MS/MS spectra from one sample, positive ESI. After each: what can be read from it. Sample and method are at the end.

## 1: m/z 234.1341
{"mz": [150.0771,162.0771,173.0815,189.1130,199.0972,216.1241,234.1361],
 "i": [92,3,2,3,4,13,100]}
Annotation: Mass differences fit H2O to 216.1241. Ranked ion formulas (unconfirmed): C11H16N5O+ (score 0.86, explains 95%). If right, neutral C11H15N5O, [M+H]+. Assuming C11H16N5O+: fragments: 216.1241 C11H14N5+, 150.0771 C6H8N5+. Observed at 0.9 min.

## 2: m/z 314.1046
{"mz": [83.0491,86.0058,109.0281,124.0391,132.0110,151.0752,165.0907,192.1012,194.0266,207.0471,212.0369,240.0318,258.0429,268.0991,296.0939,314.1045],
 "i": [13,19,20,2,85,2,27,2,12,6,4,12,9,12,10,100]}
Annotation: Ion C14H20NO5S+, likely [M+H]+ of C14H19NO5S; structure open. Confidence 0.84. Observed at 1.4 min.
Peaks:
314.1045 C14H20NO5S+ precursor
296.0939 C14H18NO4S+
268.0991 C13H18NO3S+
258.0429 C10H12NO5S+
240.0318 C10H10NO4S+
212.0369 C9H10NO3S+
207.0471 C11H11O2S+
194.0266 C9H8NO2S+
165.0907 C10H13O2+
132.0110 C4H6NO2S+
109.0281 C6H5O2+
86.0058 C3H4NS+
83.0491 C5H7O+

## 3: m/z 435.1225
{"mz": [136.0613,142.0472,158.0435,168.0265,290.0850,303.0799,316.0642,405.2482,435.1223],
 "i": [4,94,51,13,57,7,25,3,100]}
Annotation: Likely N6-Threonylcarbamoyladenosine, CC(O)C(NC(=O)Nc1ncnc2c1ncn2C1OC(CO)C(O)C1O)C(=O)O (C15H20N6O8, [M+Na]+). Class: Purine nucleosides. Confidence 0.75. Observed at 1.9 min.
Peaks:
435.1223 C15H20N6NaO8+ precursor
316.0642 C11H11N5NaO5+
303.0799 C10H12N6NaO4+
168.0265 C5H7NNaO4+
142.0472 C4H9NNaO3+
136.0613 C5H6N5+ protonated adenine
Ranked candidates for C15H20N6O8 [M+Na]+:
N6-Threonylcarbamoyladenosine, CC(O)C(NC(=O)Nc1ncnc2c1ncn2C1OC(CO)C(O)C1O)C(=O)O 75%
other 25%

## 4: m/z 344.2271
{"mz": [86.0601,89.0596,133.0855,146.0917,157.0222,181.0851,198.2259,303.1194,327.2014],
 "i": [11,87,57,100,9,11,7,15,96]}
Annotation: Ion formula probably C14H34NO8+. Confidence 0.89. Observed at 2.1 min.
Peaks:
327.2014 C14H31O8+
181.0851 C10H13O3+
133.0855 C6H13O3+
89.0596 C4H9O2+

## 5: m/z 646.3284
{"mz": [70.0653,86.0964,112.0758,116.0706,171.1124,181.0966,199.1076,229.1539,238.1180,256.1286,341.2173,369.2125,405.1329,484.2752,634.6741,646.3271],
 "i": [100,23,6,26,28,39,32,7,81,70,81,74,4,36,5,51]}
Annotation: Mass differences fit C6H10O5 to 484.2752. By mass alone: 171.1124 C8H15N2O2+, 116.0706 C5H10NO2+, 112.0758 C6H10NO+, 86.0964 C5H12N+, 70.0653 C4H8N+. Commonly read as 86.0964 (leucine or isoleucine immonium), 70.0653 (proline immonium), though other structures fit. Observed at 2.2 min.

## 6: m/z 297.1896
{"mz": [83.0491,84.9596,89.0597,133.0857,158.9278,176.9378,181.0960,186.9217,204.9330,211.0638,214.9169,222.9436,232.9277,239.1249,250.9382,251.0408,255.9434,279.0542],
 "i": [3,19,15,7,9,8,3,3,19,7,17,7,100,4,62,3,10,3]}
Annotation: By mass alone: 133.0857 C6H13O3+, 89.0597 C4H9O2+. Observed at 2.3 min.

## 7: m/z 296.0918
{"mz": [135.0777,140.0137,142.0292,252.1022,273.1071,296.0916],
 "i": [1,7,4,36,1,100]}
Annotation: Mass differences fit CO2 to 252.1022. Ranked ion formulas (unconfirmed): C12H19NNaO4S+ (score 0.12, explains 92%). Observed at 2.5 min.

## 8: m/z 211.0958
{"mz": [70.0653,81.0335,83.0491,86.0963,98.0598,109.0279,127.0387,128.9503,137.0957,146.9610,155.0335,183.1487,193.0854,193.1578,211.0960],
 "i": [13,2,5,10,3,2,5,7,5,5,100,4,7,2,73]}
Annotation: Mass differences fit C4H8 to 155.0335. By mass alone: 155.0335 C7H7O4+, 127.0387 C6H7O3+, 83.0491 C5H7O+, 70.0653 C4H8N+. Observed at 2.7 min.

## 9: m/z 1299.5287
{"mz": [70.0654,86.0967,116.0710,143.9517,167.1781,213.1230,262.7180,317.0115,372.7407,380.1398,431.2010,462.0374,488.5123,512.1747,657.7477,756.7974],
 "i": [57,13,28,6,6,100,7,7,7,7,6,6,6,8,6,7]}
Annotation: By mass alone: 86.0967 C5H12N+, 70.0654 C4H8N+. Commonly read as 70.0654 (proline immonium), though other structures fit. Observed at 2.7 min.

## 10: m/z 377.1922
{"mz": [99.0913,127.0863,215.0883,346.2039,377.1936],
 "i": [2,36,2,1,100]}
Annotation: By mass alone: 127.0863 C6H11N2O+, 99.0913 C5H11N2+. Ranked ion formulas (unconfirmed): C17H25N6O4+ (score 0.32, explains 89%). Observed at 2.9 min.

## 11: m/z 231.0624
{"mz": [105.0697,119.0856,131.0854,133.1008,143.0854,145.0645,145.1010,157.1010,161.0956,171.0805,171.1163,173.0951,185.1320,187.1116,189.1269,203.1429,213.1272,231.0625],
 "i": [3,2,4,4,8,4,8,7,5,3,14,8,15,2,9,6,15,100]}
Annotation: Ion formula C11H12NaO4+; adduct and structure open. This ion alone may not settle the call. Observed at 2.9 min.

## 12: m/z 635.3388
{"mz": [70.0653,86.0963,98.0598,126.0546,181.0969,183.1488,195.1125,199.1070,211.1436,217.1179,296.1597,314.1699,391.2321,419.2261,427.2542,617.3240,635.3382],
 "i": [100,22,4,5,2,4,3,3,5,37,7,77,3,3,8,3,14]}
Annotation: Ion C30H47N6O9+, likely [M+H]+ of C30H46N6O9; structure open. Confidence 0.79. Observed at 2.9 min.
Peaks:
635.3382 C30H47N6O9+ precursor
427.2542 C20H35N4O6+
314.1699 C14H24N3O5+
296.1597 C14H22N3O4+
217.1179 C9H17N2O4+
211.1436 C11H19N2O2+
183.1488 C10H19N2O+
126.0546 C6H8NO2+
86.0963 C5H12N+
70.0653 C4H8N+
Ranked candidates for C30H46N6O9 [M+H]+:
CC(C)CC(NC(=O)C1CCCN1C(=O)C1CCC(=O)N1)C(=O)N1CCCC1C(=O)N1CCCC1C(=O)NC(C(=O)O)C(C)O (in silico) 12%
other 88%

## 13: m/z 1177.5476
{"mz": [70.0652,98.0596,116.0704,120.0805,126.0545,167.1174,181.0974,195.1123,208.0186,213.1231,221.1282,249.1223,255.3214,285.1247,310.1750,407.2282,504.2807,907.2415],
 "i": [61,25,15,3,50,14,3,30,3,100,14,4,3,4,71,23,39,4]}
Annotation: By mass alone: 167.1174 C9H15N2O+, 126.0545 C6H8NO2+, 116.0704 C5H10NO2+, 98.0596 C5H8NO+, 70.0652 C4H8N+. Commonly read as 70.0652 (proline immonium), though other structures fit. Observed at 3.0 min.

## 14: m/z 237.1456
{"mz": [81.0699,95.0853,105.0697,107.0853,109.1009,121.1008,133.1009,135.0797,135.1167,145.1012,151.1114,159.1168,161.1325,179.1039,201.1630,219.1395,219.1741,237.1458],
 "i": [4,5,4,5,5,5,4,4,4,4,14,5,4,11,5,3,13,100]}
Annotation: Ion formula probably C12H22NaO3+. This spectrum alone may not be enough to confirm it. Confidence 0.77. Observed at 3.4 min.
Peaks:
237.1458 C12H22NaO3+ precursor
179.1039 C9H16NaO2+
161.1325 C12H17+
159.1168 C12H15+
151.1114 C10H15O+
145.1012 C11H13+
135.1167 C10H15+
135.0797 C9H11O+
133.1009 C10H13+
121.1008 C9H13+
109.1009 C8H13+
107.0853 C8H11+
105.0697 C8H9+
95.0853 C7H11+
81.0699 C6H9+

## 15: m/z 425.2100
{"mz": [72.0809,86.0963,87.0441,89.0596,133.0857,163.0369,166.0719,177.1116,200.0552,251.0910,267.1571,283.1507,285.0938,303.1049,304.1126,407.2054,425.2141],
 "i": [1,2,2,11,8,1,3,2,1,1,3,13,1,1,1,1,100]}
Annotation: By mass alone: 166.0719 C6H8N5O+, 133.0857 C6H13O3+, 89.0596 C4H9O2+, 87.0441 C4H7O2+, 86.0963 C5H12N+, 72.0809 C4H10N+. Commonly read as 133.0857 (polyethylene glycol unit), 89.0596 (polyethylene glycol unit), though other structures fit. Observed at 3.4 min.

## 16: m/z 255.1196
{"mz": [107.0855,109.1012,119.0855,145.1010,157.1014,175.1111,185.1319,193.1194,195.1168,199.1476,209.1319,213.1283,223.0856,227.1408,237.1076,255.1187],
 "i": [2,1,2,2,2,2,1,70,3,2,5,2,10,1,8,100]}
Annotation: Ranked ion formulas (unconfirmed): C11H20NaO5+ (score 0.28, explains 42%). Observed at 3.5 min.

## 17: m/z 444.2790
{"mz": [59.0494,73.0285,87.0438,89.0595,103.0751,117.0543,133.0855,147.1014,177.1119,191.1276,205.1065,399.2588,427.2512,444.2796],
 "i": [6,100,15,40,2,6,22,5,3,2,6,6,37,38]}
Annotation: Ion formula probably C19H42NO10+. Confidence 0.51. Observed at 3.9 min.
Peaks:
444.2796 C19H42NO10+ precursor
399.2588 C18H39O9+
205.1065 C9H17O5+
147.1014 C7H15O3+
133.0855 C6H13O3+
117.0543 C5H9O3+
89.0595 C4H9O2+
87.0438 C4H7O2+
73.0285 C3H5O2+
59.0494 C3H7O+

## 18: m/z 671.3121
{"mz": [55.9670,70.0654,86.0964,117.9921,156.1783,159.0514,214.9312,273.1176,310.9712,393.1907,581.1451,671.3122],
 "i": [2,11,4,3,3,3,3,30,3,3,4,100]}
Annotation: By mass alone: 86.0964 C5H12N+, 70.0654 C4H8N+. Commonly read as 70.0654 (proline immonium), though other structures fit. Observed at 4.0 min.

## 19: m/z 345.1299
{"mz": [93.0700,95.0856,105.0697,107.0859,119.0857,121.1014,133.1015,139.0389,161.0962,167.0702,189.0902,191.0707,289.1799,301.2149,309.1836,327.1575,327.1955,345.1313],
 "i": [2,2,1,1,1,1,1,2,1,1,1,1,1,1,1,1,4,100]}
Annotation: Ion formula probably C17H22NaO6+. Confidence 0.53. Observed at 4.4 min.
Peaks:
345.1313 C17H22NaO6+ precursor
191.0707 C11H11O3+
189.0902 C12H13O2+
167.0702 C9H11O3+
161.0962 C11H13O+
139.0389 C7H7O3+
133.1015 C10H13+
121.1014 C9H13+
119.0857 C9H11+
107.0859 C8H11+
105.0697 C8H9+
95.0856 C7H11+
93.0700 C7H9+

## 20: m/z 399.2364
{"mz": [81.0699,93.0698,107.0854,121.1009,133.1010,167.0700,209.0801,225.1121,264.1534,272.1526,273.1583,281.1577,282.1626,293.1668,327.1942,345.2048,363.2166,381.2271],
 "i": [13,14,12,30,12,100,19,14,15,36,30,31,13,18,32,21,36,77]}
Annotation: Ion formula probably C21H35O7+. Confidence 0.53. Observed at 4.6 min.
Peaks:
381.2271 C21H33O6+
363.2166 C21H31O5+
345.2048 C21H29O4+
327.1942 C21H27O3+
225.1121 C12H17O4+
209.0801 C11H13O4+
167.0700 C9H11O3+
133.1010 C10H13+
121.1009 C9H13+
107.0854 C8H11+
93.0698 C7H9+
81.0699 C6H9+

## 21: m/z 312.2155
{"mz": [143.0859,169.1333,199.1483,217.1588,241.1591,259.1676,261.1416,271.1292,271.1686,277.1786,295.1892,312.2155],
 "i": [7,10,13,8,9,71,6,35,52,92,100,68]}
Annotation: Mass differences fit NH3 to 295.1892, H2O + NH3 to 277.1786. Observed at 5.1 min.

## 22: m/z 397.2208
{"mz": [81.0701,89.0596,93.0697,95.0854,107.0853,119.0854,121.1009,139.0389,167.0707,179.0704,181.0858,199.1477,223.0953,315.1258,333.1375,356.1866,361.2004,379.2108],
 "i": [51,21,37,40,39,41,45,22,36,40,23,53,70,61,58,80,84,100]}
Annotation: Ion C21H33O7+, likely [M+H]+ of C21H32O7; structure open. Confidence 0.77. Observed at 5.2 min.
Peaks:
379.2108 C21H31O6+
361.2004 C21H29O5+
223.0953 C12H15O4+
199.1477 C15H19+
181.0858 C10H13O3+
179.0704 C10H11O3+
167.0707 C9H11O3+
139.0389 C7H7O3+
121.1009 C9H13+
119.0854 C9H11+
107.0853 C8H11+
95.0854 C7H11+
93.0697 C7H9+
89.0596 C4H9O2+
81.0701 C6H9+

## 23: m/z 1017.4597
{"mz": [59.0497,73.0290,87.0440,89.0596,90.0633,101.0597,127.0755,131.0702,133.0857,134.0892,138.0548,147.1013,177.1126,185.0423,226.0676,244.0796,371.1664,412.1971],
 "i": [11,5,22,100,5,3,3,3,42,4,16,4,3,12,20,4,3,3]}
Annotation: By mass alone: 138.0548 C7H8NO2+, 133.0857 C6H13O3+, 89.0596 C4H9O2+, 87.0440 C4H7O2+. Commonly read as 133.0857 (polyethylene glycol unit), 89.0596 (polyethylene glycol unit), though other structures fit. Observed at 5.2 min.

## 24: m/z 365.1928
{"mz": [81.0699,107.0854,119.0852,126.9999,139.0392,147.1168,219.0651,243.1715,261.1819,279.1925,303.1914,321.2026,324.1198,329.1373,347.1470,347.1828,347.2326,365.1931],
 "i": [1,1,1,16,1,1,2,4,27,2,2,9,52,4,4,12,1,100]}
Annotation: Ion C18H30NaO6+, likely [M+Na]+ of C18H30O6; structure open. Confidence 0.98. Observed at 5.8 min.
Peaks:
365.1931 C18H30NaO6+ precursor
347.1828 C18H28NaO5+
321.2026 C17H30NaO4+
279.1925 C15H28NaO3+
261.1819 C15H26NaO2+
243.1715 C15H24NaO+
126.9999 C3H4NaO4+

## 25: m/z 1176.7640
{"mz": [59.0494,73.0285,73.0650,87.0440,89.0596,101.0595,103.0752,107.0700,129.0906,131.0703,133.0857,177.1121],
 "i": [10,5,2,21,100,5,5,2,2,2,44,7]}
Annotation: By mass alone: 133.0857 C6H13O3+, 89.0596 C4H9O2+, 87.0440 C4H7O2+, 73.0285 C3H5O2+, 59.0494 C3H7O+. Commonly read as 133.0857 (polyethylene glycol unit), 89.0596 (polyethylene glycol unit), though other structures fit. Observed at 6.0 min.

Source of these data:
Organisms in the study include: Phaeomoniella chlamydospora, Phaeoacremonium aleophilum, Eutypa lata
Mass spectrometer: Q Exactive
Run details: material: fungal culture extract
Project: Fungal Siderophores
Tags: Wine, Fungus, Siderophore
MassIVE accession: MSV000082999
